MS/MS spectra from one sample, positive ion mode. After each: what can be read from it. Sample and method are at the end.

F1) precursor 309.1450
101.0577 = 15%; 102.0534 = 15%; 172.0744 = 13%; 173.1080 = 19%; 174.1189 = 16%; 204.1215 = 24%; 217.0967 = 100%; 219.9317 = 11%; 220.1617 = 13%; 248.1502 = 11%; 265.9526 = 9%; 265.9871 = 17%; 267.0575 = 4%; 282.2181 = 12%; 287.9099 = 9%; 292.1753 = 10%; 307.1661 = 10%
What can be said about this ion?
Small ions: 102.0534 C4H8NO2+. Candidate ion formulas, none certain: C15H21N2O5+, score 0.16. Observed at 121 s.

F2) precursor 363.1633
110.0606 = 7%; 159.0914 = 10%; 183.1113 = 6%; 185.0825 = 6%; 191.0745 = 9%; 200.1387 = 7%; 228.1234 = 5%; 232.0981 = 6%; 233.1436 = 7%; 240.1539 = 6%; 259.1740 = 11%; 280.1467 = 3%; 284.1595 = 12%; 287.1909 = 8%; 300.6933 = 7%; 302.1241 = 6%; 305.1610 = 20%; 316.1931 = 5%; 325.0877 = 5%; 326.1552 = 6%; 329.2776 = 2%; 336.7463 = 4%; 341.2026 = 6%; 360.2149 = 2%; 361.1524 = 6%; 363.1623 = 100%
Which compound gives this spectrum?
Ion formula probably C15H24N4NaO5+. This ion alone may not settle the call. Confidence 0.70. Observed at 136 s.

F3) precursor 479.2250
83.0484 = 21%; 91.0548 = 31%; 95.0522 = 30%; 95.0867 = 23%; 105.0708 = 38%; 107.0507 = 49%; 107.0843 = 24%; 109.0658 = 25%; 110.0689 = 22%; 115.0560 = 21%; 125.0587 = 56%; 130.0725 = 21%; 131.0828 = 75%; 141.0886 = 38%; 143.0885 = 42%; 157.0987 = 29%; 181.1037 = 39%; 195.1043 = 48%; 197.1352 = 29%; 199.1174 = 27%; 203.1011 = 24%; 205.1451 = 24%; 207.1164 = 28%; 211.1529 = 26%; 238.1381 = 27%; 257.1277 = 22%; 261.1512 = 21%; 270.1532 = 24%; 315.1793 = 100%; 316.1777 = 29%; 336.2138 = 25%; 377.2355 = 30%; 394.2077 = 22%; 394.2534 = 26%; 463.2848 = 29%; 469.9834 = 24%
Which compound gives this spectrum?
Small ions: 95.0867 C7H11+. Observed at 138 s.

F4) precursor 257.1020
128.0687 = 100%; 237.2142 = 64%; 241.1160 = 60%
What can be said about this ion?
Ion formula probably C10H18NaO6+. This ion alone may not settle the call. Observed at 141 s.

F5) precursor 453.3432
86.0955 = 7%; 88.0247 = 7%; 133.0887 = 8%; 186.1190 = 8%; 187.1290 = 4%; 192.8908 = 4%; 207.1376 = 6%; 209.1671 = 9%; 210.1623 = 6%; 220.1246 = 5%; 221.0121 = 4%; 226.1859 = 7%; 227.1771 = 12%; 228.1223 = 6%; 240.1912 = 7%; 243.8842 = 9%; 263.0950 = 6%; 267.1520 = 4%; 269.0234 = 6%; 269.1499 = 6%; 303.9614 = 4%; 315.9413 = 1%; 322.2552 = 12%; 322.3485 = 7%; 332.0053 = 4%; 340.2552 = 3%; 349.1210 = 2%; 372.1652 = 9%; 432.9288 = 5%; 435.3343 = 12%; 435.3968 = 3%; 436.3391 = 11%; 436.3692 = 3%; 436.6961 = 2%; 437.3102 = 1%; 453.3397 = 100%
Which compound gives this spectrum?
Neutral losses: H2O to 435.3343. The ion is C24H45N4O4+. A better scan would help confirm this. Confidence 0.96. Observed at 168 s.

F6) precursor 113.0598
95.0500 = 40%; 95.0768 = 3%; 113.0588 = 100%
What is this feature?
Neutral losses: H2O to 95.0500. Ion C6H9O2+, likely [M+H]+ of C6H8O2; structure open. A better scan would help confirm this. Confidence 0.91. Observed at 176 s.
Chance of each structure for C6H8O2 [M+H]+: 2-Hydroxy-3-methyl-2-cyclopenten-1-one, CC1=C(O)C(=O)CC1: 14%; 1,2-Cyclohexanedione, O=C1CCCCC1=O: 10%; Parasorbic acid, CC1CC=CC(=O)O1: 5%; 3-hydroxycyclohex-2-enone, O=C1C=C(O)CCC1: 3%; other: 68%

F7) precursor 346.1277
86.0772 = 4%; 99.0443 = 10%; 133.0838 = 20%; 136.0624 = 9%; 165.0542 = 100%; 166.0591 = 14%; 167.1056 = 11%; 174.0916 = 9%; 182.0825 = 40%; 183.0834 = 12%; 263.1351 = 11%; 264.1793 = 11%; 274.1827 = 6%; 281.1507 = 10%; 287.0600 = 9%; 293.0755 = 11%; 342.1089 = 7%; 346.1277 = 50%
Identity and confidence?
Ion formula probably C18H20NO6+. Confidence 0.83. Observed at 181 s.

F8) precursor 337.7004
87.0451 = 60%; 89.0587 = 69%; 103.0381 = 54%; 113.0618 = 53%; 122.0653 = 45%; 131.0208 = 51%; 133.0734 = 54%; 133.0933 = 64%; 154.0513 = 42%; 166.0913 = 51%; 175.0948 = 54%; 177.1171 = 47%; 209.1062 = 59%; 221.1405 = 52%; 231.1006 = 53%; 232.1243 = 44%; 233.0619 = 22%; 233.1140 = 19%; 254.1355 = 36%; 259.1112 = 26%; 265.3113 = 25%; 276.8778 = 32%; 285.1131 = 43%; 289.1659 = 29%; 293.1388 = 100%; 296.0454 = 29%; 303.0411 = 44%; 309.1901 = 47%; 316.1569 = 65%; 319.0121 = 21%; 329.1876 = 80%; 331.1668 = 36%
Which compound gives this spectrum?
Small ions: 103.0381 C4H7O3+, 89.0587 C4H9O2+, 87.0451 C4H7O2+. Observed at 182 s.

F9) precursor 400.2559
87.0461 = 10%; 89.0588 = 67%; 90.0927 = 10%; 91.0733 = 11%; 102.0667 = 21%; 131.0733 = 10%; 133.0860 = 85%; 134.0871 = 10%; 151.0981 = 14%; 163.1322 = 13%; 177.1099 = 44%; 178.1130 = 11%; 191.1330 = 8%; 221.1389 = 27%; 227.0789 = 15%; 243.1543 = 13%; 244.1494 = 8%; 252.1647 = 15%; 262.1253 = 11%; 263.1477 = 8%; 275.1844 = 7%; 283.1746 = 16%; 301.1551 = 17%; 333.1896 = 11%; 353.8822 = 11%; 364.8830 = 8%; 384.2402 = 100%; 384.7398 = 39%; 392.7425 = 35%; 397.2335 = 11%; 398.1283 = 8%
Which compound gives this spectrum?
Small ions: 163.1322 C8H19O3+, 91.0733 C4H11O2+, 90.0927 C4H12NO+, 89.0588 C4H9O2+. Observed at 192 s.

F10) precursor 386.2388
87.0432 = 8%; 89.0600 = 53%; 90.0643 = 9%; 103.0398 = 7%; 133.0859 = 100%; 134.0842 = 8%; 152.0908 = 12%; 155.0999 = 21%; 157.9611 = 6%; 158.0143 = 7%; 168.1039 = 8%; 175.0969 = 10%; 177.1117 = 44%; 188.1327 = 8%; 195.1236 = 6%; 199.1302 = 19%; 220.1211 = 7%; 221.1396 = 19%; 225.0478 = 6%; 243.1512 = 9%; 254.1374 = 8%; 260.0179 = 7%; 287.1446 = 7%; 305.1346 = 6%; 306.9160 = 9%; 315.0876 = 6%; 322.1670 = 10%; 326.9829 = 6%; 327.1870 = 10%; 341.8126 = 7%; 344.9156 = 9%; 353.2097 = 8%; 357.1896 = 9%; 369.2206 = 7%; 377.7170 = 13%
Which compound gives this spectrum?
Small ions: 89.0600 C4H9O2+, 87.0432 C4H7O2+. Observed at 192 s.

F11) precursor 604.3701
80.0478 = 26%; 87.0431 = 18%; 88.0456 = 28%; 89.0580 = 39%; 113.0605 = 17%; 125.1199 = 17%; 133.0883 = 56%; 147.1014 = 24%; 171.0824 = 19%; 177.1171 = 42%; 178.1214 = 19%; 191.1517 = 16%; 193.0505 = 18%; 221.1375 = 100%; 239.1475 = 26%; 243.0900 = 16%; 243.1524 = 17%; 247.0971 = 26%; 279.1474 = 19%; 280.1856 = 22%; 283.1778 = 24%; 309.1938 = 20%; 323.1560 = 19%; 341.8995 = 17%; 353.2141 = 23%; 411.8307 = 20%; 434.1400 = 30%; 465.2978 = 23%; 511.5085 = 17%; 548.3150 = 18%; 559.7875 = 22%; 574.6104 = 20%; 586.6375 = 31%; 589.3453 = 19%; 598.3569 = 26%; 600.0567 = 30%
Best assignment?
Small ions: 89.0580 C4H9O2+, 87.0431 C4H7O2+. Observed at 217 s.

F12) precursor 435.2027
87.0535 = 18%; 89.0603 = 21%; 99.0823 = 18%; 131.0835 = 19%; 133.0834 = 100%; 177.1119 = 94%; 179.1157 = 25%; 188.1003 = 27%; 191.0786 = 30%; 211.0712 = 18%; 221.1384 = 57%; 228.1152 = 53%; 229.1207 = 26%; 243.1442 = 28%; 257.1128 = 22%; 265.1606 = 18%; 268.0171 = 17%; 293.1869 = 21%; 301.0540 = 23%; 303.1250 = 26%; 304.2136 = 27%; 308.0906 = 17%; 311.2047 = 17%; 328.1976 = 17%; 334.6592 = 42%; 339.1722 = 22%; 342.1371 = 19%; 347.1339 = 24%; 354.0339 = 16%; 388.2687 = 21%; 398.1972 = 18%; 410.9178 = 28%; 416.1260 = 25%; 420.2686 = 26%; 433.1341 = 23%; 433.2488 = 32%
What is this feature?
Small ions: 89.0603 C4H9O2+, 87.0535 C3H7N2O+. Observed at 219 s.

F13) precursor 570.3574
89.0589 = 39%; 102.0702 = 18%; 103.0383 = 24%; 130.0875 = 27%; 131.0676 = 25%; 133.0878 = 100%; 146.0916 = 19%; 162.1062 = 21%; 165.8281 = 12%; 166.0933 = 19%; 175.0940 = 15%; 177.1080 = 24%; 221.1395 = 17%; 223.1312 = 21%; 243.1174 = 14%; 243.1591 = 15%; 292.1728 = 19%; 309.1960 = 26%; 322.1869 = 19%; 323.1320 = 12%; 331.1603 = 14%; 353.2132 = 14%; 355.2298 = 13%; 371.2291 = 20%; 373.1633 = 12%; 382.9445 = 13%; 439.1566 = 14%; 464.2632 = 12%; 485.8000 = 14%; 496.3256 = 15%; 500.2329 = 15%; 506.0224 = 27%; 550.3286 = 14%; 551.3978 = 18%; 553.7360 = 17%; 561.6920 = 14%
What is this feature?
Small ions: 103.0383 C4H7O3+, 89.0589 C4H9O2+. Observed at 234 s.

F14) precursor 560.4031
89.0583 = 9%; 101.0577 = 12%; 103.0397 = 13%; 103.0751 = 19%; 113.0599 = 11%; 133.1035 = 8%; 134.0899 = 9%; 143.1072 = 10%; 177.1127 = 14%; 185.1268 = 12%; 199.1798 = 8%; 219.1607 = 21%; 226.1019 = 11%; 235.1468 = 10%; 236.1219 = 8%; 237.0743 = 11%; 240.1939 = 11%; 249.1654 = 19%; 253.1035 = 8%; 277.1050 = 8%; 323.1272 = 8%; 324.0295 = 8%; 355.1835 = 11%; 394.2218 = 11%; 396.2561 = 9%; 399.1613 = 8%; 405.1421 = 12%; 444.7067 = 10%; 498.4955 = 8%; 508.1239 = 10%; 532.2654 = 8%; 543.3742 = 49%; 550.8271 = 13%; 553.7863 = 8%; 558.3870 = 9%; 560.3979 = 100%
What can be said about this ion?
Neutral losses: NH3 to 543.3742. Small ions: 89.0583 C4H9O2+. Candidate ion formulas, none certain: C32H54N3O5+, score 0.65. Observed at 235 s.

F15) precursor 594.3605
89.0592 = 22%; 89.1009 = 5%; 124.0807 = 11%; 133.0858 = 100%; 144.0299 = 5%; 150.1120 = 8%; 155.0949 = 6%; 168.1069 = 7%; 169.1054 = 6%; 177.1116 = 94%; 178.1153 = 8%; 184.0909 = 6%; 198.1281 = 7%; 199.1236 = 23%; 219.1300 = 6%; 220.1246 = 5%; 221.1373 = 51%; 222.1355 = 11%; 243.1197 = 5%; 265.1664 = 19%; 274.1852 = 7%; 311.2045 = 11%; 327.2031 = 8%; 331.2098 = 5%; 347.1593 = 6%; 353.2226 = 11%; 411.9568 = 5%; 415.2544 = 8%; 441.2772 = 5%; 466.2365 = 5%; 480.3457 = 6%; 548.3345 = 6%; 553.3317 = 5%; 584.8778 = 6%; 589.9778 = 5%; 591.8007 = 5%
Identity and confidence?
Small ions: 150.1120 C6H16NO3+, 89.0592 C4H9O2+. Observed at 235 s.

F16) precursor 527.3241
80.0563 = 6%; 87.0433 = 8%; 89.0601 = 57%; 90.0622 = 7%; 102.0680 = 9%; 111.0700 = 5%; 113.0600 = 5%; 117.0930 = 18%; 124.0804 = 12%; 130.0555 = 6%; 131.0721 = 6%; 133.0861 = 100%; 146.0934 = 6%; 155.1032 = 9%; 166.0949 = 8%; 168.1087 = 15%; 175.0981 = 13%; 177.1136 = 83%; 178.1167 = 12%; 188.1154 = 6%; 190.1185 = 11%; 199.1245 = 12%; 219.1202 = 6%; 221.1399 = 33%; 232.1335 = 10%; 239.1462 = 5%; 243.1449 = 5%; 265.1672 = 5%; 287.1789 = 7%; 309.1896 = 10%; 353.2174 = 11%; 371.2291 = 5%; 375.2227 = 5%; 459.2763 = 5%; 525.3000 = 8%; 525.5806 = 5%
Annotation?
Small ions: 89.0601 C4H9O2+, 87.0433 C4H7O2+. Observed at 242 s.

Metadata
Source: Homo sapiens
Acquired on: maXis
Preparation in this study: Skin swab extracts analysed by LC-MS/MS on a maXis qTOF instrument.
Material: skin swab extract
Project: skin swabs
Keywords: skin swabs, lesions
Accession: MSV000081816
